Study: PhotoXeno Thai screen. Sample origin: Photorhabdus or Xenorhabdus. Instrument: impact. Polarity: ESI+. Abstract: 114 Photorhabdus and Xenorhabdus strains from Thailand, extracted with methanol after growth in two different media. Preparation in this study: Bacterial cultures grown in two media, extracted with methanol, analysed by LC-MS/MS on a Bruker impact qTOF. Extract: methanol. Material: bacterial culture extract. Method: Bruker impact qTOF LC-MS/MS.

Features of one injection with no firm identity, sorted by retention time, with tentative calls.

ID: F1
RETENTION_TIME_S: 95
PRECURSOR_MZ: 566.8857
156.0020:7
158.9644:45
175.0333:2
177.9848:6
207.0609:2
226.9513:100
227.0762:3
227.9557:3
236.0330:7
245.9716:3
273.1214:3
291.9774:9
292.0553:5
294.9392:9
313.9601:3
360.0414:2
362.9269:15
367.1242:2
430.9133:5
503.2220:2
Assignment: Reads as inorganic or metal-containing ion. Estimated probability 0.80.

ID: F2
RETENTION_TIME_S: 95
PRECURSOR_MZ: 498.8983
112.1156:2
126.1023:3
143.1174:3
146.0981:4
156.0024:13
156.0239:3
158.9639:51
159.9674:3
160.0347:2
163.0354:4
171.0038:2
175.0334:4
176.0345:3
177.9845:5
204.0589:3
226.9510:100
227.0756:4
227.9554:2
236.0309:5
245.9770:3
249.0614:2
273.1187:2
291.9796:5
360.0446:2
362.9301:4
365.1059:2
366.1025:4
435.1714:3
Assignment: Reads as inorganic or metal-containing ion. A better scan would help confirm this. Estimated probability 0.74.

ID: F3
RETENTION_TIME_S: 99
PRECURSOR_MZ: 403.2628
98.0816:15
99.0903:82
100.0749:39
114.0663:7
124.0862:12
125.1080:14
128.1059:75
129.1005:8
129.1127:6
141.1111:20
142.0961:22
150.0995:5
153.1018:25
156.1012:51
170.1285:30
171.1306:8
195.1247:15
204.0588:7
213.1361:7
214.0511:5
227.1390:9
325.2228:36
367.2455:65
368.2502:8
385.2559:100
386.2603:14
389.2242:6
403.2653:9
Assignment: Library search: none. Ranked ion formulas (unconfirmed): C17H35N6O5+ 0.33. Precursor loses H2O to 385.2559, 2 H2O to 367.2455. Small ions: 125.1080 C7H13N2+, 99.0903 C5H11N2+.

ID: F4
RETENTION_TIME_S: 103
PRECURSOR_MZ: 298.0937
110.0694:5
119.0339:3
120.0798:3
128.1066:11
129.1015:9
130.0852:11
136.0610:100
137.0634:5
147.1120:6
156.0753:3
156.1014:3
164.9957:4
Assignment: Likely 5'-methylthioadenosine, CSCC1OC(n2cnc3c(N)ncnc32)C(O)C1O (C11H15N5O3S, [M+H]+). Estimated probability 0.78.
Peak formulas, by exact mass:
- 136.0610: C5H6N5+ protonated adenine
- 130.0852: C6H12NO2+
- 129.1015: C6H13N2O+
- 128.1066: C7H14NO+
- 110.0694: C5H8N3+
Chance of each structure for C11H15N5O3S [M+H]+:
- 5'-methylthioadenosine, CSCC1OC(n2cnc3c(N)ncnc32)C(O)C1O: 0.78
- not listed: 0.22

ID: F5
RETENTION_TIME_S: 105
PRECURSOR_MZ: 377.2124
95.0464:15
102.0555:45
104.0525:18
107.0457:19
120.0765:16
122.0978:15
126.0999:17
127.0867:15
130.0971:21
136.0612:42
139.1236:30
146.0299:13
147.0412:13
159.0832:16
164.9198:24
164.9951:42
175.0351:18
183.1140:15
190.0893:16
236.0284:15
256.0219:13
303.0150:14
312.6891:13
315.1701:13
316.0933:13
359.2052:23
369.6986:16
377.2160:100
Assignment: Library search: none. No formula scored well. Precursor loses H2O to 359.2052. Small ions: 139.1236 C8H15N2+, 102.0555 C4H8NO2+.

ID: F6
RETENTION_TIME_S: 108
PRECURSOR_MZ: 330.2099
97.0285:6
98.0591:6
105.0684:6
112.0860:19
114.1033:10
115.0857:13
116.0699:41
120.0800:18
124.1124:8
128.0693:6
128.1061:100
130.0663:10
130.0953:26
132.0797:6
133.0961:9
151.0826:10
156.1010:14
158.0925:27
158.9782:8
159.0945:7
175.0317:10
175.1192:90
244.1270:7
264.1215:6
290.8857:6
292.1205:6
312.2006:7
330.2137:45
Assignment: Ion C14H28N5O4+, likely [M+H]+ of C14H27N5O4; structure open. Estimated probability 0.79.
Peak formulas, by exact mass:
- 330.2137: C14H28N5O4+ (precursor)
- 312.2006: C14H26N5O3+
- 244.1270: C10H18N3O4+
- 158.0925: C6H12N3O2+
- 156.1010: C8H14NO2+
- 133.0961: C5H13N2O2+
- 132.0797: C9H10N+
- 130.0953: C5H12N3O+
- 130.0663: C9H8N+
- 128.1061: C7H14NO+
- 128.0693: C6H10NO2+
- 124.1124: C8H14N+
- 120.0800: C8H10N+
- 116.0699: C5H10NO2+
- 115.0857: C5H11N2O+
- 112.0860: C5H10N3+
- 105.0684: C8H9+
- 98.0591: C5H8NO+
- 97.0285: C5H5O2+

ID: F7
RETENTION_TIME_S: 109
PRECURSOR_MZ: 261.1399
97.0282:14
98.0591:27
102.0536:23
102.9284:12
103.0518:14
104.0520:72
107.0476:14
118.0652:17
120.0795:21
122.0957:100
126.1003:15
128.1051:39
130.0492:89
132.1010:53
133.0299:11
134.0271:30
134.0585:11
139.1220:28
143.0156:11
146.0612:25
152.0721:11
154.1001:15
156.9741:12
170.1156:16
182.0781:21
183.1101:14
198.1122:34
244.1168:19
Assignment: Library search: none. No formula scored well.

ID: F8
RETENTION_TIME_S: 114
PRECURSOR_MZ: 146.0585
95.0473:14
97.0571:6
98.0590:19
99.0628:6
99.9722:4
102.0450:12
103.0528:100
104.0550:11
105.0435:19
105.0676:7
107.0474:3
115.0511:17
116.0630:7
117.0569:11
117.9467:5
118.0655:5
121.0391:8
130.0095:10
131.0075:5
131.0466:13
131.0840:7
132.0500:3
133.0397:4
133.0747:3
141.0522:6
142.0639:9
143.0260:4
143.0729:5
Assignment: Tentative composition C9H8NO+. Estimated probability 0.54.
Peak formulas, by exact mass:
- 118.0655: C8H8N+
- 103.0528: C8H7+
